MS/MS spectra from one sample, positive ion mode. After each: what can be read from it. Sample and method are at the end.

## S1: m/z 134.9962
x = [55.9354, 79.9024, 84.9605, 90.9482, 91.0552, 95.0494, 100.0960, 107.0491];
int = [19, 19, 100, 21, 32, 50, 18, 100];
Not annotated. RT = 3.2 min Energy setting: 30.

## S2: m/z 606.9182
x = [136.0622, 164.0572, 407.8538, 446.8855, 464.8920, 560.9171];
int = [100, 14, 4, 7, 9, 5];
Fragments with one fitting formula: 164.0572 C6H6N5O+, 136.0622 C5H6N5+. RT = 3.2 min Energy setting: 30.

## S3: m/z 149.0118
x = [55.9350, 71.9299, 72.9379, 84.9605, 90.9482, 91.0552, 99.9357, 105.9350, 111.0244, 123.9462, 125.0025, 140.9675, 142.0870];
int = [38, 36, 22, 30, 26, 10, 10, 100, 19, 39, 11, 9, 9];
Likely inorganic or metal-containing ion. (p = 0.80). RT = 3.2 min Energy setting: 30.

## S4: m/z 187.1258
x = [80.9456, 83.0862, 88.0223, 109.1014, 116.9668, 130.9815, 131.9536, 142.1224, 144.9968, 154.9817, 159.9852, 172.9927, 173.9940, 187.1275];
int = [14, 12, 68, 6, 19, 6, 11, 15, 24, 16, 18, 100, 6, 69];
Likely formula C9H18N2S ([M+H]+, ion C9H19N2S+). Much of the strong signal is not assigned to this ion. RT = 3.2 min Energy setting: 30.

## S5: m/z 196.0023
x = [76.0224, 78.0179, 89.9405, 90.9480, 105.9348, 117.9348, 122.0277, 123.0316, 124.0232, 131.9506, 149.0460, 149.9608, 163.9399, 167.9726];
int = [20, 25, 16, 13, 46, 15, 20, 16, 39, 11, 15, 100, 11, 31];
Likely inorganic or metal-containing ion. (p = 0.80). RT = 3.2 min Energy setting: 30.

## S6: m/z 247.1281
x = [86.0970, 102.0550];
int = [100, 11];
annotation = ["C5H12N+", "C4H8NO2+"]
Ion formula probably C10H19N2O5+. Likely class: Carboxylic acids and derivatives. (p = 0.74). RT = 3.2 min Energy setting: 30.
Possible structures (probability): Ile-Asp, CCC(C)C(N)C(=O)NC(CC(=O)O)C(=O)O as [M+H]+ (0.09); Leu-Asp, CC(C)CC(N)C(=O)NC(CC(=O)O)C(=O)O as [M+H]+ (0.08); CC(C)C1C(=O)OCC(=O)OCC(=O)N1C as [M+NH4]+ (in silico) (0.05); none of these (0.78)

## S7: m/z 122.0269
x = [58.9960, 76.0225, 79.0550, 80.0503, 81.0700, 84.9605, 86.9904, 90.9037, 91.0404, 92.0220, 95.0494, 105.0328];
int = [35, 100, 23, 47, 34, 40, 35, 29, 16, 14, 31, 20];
Tentatively Cysteine, NC(CS)C(=O)O (C3H7NO2S, [M+H]+). RT = 3.1 min Energy setting: 30.

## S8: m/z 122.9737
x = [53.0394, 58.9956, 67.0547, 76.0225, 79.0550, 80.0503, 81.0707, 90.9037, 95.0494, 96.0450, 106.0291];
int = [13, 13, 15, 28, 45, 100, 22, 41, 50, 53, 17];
Unknown. RT = 3.2 min Energy setting: 30.

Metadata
Source: Homo sapiens
Instrument: Agilent 6545 QTOF
Strain: MDA-MB-231
Material: breast cancer cells
Extract: 80% methanol
Genotype: control (empty vector)
This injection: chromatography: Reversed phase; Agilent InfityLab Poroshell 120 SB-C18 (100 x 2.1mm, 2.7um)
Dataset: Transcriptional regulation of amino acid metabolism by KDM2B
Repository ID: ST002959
